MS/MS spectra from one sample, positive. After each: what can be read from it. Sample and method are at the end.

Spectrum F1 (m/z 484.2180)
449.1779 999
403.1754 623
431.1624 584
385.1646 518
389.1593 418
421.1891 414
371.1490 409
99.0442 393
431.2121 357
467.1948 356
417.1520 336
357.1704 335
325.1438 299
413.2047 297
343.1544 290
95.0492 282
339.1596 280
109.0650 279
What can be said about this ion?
The ion is C23H34NO10+. RT 6.2 min.

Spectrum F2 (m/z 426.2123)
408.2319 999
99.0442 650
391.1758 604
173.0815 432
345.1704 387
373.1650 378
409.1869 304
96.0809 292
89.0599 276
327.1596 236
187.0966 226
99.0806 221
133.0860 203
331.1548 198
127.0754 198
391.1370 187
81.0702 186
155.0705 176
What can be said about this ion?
The ion is C21H32NO8+. RT 6.2 min.

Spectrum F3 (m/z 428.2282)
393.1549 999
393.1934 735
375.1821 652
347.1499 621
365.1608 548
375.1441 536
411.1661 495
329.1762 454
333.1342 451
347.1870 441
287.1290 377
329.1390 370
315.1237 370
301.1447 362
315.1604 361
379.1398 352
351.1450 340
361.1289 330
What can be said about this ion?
Ion C21H34NO8+, likely [M+NH4]+ of C21H30O8; structure open. RT 6.3 min.

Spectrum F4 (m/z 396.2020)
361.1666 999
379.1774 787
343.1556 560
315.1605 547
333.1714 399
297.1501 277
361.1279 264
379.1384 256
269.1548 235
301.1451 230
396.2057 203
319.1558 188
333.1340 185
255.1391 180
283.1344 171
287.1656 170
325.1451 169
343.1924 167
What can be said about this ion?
Ion C20H30NO7+, likely [M+NH4]+ of C20H26O7; structure open. RT 6.4 min.

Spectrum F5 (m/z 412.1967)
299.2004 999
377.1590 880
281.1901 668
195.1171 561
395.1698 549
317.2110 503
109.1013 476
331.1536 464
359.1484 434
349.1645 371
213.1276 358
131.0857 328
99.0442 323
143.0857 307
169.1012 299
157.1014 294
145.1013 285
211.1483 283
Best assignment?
Ion C20H30NO8+, likely [M+NH4]+ of C20H26O8; structure open. RT 6.4 min.

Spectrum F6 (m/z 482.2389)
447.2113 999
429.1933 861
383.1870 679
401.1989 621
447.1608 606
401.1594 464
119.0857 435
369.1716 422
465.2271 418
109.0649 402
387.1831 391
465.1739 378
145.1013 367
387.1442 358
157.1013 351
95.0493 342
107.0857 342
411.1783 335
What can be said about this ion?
The ion is C24H36NO9+. RT 6.6 min.

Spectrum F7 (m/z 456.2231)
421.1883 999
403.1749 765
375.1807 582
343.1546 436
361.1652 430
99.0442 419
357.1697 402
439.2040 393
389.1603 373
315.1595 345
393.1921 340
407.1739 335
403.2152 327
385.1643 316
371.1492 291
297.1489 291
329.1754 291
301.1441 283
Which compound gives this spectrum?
Ion C22H34NO9+, likely [M+NH4]+ of C22H30O9; structure open. RT 6.6 min.

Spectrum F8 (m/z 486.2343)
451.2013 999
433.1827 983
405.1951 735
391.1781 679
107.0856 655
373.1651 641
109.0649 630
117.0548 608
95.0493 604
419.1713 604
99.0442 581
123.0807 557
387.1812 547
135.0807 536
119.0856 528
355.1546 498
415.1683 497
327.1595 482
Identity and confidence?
Ion C23H36NO10+, likely [M+NH4]+ of C23H32O10; structure open. RT 6.6 min.

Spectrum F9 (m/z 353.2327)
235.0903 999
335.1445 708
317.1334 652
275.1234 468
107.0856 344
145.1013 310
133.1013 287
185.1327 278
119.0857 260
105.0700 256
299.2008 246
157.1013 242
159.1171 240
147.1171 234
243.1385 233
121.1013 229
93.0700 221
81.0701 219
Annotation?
Ion C20H33O5+, likely [M+H]+ of C20H32O5; structure open. RT 6.6 min.

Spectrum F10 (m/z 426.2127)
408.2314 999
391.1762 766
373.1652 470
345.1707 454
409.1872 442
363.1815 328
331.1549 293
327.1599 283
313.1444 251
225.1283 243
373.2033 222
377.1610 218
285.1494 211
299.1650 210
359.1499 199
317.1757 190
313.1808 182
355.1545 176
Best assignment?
Ion C21H32NO8+, likely [M+NH4]+ of C21H28O8; structure open. RT 6.6 min.

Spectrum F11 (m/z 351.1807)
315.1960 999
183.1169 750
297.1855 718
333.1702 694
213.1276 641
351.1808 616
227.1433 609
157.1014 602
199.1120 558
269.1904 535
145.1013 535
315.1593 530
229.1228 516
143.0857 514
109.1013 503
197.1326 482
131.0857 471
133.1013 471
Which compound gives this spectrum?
Ion C19H27O6+, likely [M+H]+ of C19H26O6; structure open. RT 6.7 min.

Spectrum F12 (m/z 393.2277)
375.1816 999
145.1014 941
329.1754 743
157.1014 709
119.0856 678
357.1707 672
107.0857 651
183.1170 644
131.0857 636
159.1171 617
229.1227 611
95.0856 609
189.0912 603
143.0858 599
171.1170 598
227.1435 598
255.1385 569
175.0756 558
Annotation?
Ion C22H33O6+, likely [M+H]+ of C22H32O6; structure open. RT 6.7 min.

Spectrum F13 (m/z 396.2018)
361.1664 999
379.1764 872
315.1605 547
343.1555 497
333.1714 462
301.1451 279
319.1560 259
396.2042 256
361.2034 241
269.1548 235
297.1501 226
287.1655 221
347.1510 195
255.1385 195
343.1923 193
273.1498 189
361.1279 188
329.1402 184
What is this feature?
Ion C20H30NO7+, likely [M+NH4]+ of C20H26O7; structure open. RT 6.8 min.

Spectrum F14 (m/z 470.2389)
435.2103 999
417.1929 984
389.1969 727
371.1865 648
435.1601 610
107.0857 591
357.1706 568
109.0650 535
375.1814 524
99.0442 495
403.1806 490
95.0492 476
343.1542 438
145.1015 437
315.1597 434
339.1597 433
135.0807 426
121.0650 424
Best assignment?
Ion C23H36NO9+, likely [M+NH4]+ of C23H32O9; structure open. RT 6.8 min.

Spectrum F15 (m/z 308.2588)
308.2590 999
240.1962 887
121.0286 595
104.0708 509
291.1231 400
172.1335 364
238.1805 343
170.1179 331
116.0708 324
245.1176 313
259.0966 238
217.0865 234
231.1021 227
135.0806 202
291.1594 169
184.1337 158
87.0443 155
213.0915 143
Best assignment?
Best ion formula, uncertain: C19H34NO2+. RT 6.9 min.

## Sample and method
Source given for the study: environmental samples
Mass spectrometer: Q Exactive
Study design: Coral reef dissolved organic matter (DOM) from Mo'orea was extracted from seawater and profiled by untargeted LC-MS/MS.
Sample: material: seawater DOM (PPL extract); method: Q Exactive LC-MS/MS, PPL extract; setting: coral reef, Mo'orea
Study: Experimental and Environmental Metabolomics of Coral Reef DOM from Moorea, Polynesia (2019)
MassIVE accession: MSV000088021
